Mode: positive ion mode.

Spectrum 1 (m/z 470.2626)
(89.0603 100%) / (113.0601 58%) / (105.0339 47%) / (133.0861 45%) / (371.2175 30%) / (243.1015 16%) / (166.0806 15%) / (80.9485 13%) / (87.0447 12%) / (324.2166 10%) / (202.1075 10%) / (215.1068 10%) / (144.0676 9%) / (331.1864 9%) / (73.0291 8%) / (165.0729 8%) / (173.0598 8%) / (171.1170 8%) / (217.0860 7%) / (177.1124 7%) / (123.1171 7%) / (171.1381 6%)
By mass alone: 171.1170 C13H15+, 123.1171 C9H15+, 113.0601 C6H9O2+, 89.0603 C4H9O2+, 87.0447 C4H7O2+, 73.0291 C3H5O2+. Commonly read as 89.0603 (polyethylene glycol unit), though other structures fit. Formula: undetermined. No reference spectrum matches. RT = 740 s

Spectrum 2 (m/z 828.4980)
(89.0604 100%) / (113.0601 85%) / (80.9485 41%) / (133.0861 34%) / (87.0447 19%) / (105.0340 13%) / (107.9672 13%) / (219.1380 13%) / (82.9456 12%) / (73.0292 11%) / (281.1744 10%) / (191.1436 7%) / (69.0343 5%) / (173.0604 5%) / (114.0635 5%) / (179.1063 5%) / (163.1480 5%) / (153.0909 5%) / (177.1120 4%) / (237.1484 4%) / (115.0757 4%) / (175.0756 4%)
By mass alone: 113.0601 C6H9O2+, 89.0604 C4H9O2+, 87.0447 C4H7O2+, 73.0292 C3H5O2+, 69.0343 C4H5O+. Commonly read as 89.0604 (polyethylene glycol unit), though other structures fit. Formula: undetermined. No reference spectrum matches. RT = 743 s

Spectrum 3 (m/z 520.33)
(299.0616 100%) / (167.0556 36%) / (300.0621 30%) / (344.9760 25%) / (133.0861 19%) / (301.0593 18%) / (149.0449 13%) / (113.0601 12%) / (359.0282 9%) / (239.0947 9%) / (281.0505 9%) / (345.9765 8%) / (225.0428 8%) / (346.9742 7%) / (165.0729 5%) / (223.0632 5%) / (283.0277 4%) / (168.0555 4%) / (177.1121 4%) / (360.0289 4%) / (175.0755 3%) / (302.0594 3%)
Likely siloxane background ion. RT = 743 s

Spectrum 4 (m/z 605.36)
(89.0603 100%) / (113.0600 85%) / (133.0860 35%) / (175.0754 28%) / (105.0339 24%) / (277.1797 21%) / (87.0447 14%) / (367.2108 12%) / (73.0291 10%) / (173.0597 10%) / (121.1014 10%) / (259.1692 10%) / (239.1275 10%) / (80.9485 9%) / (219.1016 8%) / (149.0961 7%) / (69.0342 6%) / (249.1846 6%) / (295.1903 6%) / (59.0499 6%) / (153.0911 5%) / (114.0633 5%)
By mass alone: 121.1014 C9H13+, 113.0600 C6H9O2+, 89.0603 C4H9O2+, 87.0447 C4H7O2+, 73.0291 C3H5O2+, 69.0342 C4H5O+, 59.0499 C3H7O+. Commonly read as 89.0603 (polyethylene glycol unit), though other structures fit. Formula: undetermined. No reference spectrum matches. RT = 740 s

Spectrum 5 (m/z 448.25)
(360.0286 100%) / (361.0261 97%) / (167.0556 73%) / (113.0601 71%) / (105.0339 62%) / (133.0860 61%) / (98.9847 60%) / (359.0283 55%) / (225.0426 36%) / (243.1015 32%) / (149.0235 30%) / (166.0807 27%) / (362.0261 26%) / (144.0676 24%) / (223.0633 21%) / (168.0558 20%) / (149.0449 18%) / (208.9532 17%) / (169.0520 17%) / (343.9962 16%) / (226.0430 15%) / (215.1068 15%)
By mass alone: 168.0558 C10H6N3+, 113.0601 C6H9O2+. Formula: undetermined. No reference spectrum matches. RT = 740 s

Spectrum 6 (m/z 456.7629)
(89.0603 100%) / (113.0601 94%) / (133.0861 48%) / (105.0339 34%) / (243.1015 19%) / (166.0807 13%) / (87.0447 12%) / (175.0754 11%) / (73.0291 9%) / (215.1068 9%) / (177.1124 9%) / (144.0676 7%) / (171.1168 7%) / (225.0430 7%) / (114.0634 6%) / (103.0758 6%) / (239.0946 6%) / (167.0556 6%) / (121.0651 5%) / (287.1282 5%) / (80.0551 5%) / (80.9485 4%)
By mass alone: 113.0601 C6H9O2+, 103.0758 C5H11O2+, 89.0603 C4H9O2+, 87.0447 C4H7O2+, 73.0291 C3H5O2+. Commonly read as 89.0603 (polyethylene glycol unit), though other structures fit. Formula: undetermined. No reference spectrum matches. RT = 739 s

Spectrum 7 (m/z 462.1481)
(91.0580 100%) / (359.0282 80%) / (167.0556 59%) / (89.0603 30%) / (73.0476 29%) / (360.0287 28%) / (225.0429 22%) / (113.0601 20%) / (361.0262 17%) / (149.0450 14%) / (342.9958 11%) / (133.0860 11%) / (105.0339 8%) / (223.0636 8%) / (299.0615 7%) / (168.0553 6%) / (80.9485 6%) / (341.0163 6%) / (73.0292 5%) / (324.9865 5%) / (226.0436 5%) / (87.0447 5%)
Likely siloxane background ion. RT = 742 s

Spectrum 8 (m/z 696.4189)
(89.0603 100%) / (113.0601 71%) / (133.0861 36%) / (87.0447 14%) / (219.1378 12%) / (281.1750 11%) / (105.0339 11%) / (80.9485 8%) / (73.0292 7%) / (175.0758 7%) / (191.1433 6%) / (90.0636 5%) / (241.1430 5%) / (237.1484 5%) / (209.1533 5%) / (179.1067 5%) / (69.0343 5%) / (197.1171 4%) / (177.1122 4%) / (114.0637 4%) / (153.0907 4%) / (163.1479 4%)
By mass alone: 113.0601 C6H9O2+, 89.0603 C4H9O2+, 87.0447 C4H7O2+, 73.0292 C3H5O2+. Commonly read as 89.0603 (polyethylene glycol unit), though other structures fit. Formula: undetermined. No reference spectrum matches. RT = 740 s

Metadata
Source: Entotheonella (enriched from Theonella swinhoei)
Mass spectrometer: Q Exactive
Preparation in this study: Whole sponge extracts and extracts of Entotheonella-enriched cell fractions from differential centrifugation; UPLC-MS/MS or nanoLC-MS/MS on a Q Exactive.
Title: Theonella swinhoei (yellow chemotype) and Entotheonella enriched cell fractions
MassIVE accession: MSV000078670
